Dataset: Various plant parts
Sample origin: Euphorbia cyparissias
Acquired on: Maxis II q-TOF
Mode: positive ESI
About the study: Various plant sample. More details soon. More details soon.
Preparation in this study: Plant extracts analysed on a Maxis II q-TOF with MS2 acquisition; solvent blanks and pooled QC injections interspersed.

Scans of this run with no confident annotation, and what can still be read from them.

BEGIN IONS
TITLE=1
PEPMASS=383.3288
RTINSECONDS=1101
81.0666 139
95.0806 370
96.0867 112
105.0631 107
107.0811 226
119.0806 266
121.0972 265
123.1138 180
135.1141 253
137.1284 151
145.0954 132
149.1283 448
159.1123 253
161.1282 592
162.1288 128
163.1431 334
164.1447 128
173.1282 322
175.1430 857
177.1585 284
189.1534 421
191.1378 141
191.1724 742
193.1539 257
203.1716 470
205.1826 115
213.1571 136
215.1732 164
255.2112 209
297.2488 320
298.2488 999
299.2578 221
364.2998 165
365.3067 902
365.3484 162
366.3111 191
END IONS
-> Ion formula probably C27H43O+. This scan alone may not settle the call. Some main peaks are unassigned, so the spectrum may be mixed.

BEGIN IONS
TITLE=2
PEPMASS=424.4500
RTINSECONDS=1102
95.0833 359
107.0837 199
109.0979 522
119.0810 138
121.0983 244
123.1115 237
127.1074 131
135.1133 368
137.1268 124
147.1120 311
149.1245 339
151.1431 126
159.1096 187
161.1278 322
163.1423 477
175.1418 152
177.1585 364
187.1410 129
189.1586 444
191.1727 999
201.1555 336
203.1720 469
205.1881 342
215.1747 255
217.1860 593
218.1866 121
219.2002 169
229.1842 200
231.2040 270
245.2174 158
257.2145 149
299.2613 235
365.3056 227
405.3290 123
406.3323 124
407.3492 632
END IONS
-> Fragments with one fitting formula: 163.1423 C7H19N2O2+.

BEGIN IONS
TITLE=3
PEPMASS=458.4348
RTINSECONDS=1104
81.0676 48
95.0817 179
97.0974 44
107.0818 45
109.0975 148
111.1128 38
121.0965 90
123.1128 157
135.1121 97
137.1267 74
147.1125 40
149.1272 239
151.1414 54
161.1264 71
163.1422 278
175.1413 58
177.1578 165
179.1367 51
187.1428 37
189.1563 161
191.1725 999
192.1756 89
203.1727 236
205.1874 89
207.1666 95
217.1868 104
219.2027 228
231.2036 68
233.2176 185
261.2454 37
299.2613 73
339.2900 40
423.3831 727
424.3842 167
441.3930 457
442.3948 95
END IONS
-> Ion formula probably C31H56NO+. Some main peaks are unassigned, so the spectrum may be mixed.

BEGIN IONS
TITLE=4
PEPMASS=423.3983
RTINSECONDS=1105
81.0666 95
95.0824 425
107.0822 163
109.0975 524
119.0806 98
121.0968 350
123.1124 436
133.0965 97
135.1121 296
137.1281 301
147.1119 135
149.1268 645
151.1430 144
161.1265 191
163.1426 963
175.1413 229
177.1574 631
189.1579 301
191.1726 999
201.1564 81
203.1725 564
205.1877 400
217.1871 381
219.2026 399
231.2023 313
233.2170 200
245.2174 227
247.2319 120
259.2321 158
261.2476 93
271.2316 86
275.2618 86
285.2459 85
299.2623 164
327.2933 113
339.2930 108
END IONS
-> Ion formula probably C31H51+. Some main peaks are unassigned, so the spectrum may be mixed.

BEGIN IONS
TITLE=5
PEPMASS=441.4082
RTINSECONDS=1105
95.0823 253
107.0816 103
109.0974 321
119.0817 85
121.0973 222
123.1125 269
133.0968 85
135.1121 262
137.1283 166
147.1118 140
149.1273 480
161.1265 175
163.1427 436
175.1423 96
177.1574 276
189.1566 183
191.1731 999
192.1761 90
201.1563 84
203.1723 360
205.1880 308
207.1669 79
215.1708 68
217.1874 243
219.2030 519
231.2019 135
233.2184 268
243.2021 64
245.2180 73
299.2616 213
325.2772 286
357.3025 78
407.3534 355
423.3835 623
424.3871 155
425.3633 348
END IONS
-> Ion formula probably C31H53O+. Some main peaks are unassigned, so the spectrum may be mixed.

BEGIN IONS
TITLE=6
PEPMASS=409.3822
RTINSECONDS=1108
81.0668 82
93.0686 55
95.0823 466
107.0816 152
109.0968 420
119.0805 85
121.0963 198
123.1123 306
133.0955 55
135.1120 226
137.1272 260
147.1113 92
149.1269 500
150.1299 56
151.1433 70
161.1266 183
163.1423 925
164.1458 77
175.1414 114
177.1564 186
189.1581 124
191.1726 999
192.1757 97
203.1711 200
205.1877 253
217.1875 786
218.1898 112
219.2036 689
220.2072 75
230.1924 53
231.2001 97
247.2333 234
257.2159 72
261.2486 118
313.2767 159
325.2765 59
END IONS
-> Ion formula probably C30H49+. This scan alone may not settle the call. Some main peaks are unassigned, so the spectrum may be mixed.

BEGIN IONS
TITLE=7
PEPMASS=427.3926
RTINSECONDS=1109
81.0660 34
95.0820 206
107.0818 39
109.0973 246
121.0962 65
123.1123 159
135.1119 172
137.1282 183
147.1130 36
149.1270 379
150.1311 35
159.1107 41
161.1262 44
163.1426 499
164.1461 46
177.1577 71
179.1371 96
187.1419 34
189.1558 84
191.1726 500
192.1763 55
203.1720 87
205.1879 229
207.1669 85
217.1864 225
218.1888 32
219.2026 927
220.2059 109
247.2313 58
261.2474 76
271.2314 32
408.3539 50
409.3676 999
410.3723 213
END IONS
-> Ion formula C30H51O+; adduct and structure open. Some main peaks are unassigned, so the spectrum may be mixed.

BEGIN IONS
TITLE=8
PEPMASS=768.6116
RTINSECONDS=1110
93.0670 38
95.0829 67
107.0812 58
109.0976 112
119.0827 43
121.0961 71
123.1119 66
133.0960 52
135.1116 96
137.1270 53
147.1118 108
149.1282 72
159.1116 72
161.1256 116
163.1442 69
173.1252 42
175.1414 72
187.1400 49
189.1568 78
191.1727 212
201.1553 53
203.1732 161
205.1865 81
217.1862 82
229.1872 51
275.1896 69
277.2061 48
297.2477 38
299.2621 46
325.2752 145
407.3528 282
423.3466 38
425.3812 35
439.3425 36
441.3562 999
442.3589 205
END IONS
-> Likely formula C48H78O6 ([M+NH4]+, ion C48H82NO6+). This scan alone may not settle the call. Confidence 0.79.
Assigned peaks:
325.2752 C20H37O3+
407.3528 C26H47O3+
441.3562 C26H49O5+

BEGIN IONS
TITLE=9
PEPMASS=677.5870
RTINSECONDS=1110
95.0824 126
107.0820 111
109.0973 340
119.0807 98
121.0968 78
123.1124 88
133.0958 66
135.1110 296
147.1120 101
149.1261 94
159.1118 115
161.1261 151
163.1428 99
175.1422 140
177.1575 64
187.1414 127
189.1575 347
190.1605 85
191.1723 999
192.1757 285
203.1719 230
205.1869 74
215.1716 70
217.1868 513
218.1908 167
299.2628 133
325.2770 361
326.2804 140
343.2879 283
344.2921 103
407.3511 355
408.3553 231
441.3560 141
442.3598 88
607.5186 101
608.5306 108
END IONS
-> Ion formula probably C41H77N2O5+. Another ion of the same compound would help confirm this. Confidence 0.53.
Assigned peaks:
107.0820 C3H11N2O2+
119.0807 C4H11N2O2+
135.1110 C5H15N2O2+
147.1120 C6H15N2O2+
159.1118 C7H15N2O2+
163.1428 C7H19N2O2+
175.1422 C8H19N2O2+
177.1575 C8H21N2O2+
189.1575 C9H21N2O2+
441.3560 C26H49O5+
607.5186 C40H67N2O2+
608.5306 C37H70NO5+

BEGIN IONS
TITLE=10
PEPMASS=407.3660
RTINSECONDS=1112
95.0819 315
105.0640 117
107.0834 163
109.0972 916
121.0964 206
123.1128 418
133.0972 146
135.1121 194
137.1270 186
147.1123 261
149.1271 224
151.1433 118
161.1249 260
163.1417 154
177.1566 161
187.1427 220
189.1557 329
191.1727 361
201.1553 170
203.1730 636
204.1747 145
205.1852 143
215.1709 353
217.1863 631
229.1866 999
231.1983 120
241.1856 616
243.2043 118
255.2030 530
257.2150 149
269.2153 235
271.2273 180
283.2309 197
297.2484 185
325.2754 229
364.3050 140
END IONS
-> Ion formula C30H47+; adduct and structure open. Some main peaks are unassigned, so the spectrum may be mixed.

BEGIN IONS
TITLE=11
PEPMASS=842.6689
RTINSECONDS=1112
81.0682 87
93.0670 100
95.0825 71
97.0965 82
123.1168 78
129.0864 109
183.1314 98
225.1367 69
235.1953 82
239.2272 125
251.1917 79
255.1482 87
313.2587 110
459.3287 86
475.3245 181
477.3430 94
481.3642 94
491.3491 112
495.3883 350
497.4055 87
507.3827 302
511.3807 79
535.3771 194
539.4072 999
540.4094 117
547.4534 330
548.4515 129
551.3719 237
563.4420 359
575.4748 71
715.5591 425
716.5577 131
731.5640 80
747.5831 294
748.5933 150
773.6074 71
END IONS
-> Ion formula probably C48H92NO10+. This scan alone may not settle the call. Confidence 0.78.
Assigned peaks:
81.0682 C6H9+
123.1168 C9H15+
475.3245 C25H47O8+
477.3430 C25H49O8+
495.3883 C26H55O8+
507.3827 C27H55O8+
511.3807 C26H55O9+
535.3771 C28H55O9+
547.4534 C31H63O7+
548.4515 C30H62NO7+
551.3719 C28H55O10+
716.5577 C40H78NO9+
731.5640 C41H79O10+
748.5933 C41H82NO10+
773.6074 C44H85O10+

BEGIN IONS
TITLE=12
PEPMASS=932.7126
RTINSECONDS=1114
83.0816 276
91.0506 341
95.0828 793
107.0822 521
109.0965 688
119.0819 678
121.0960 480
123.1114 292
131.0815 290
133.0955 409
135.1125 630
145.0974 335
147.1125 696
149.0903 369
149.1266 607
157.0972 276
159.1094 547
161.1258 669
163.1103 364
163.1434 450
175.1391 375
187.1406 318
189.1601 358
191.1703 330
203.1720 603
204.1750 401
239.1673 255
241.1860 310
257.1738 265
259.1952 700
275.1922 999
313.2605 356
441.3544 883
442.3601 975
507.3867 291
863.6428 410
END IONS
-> Fragments with one fitting formula: 149.1266 C6H17N2O2+, 149.0903 C5H13N2O3+.

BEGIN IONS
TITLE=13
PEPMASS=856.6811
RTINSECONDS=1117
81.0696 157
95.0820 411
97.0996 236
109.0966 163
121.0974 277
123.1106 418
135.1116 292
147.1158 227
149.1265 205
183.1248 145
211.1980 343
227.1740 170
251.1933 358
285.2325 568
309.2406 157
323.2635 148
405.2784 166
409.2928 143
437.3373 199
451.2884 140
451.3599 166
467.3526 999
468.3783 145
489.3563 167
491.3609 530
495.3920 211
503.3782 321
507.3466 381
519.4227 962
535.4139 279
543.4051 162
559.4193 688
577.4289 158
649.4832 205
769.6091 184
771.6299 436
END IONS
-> Tentatively the lipid PA 46:3 (C49H91O8P, [M+NH4]+). Confidence 0.57.
Assigned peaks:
81.0696 C6H9+
97.0996 C7H13+
147.1158 C11H15+
309.2406 C19H33O3+
451.2884 C29H39O4+
507.3466 C26H52O7P+
543.4051 C27H60O8P+
649.4832 C35H70O8P+
769.6091 C45H86O7P+
771.6299 C45H88O7P+

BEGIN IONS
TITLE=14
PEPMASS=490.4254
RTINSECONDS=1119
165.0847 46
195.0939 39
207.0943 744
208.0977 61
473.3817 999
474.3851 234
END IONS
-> Ion formula C31H56NO3+; adduct and structure open. This scan alone may not settle the call.

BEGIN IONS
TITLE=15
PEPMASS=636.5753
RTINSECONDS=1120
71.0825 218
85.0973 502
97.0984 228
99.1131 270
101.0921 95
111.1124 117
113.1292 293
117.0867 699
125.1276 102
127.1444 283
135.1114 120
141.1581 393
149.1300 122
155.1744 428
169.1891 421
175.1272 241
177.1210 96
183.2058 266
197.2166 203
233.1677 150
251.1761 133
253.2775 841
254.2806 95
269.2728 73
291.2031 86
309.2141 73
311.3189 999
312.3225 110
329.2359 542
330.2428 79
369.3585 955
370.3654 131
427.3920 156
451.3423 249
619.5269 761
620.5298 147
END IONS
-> Ion formula probably C36H78NO7+. This scan alone may not settle the call. Some main peaks are unassigned, so the spectrum may be mixed.

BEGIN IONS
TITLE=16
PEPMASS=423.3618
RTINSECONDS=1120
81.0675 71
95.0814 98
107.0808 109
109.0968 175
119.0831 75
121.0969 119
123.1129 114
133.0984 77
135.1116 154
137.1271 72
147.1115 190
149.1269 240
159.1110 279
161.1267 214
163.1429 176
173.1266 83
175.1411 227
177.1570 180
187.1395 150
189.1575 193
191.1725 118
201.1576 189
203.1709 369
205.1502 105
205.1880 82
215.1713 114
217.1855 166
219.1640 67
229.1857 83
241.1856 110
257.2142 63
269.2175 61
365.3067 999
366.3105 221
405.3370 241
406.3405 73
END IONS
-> Ion formula probably C30H47O+. Some main peaks are unassigned, so the spectrum may be mixed.
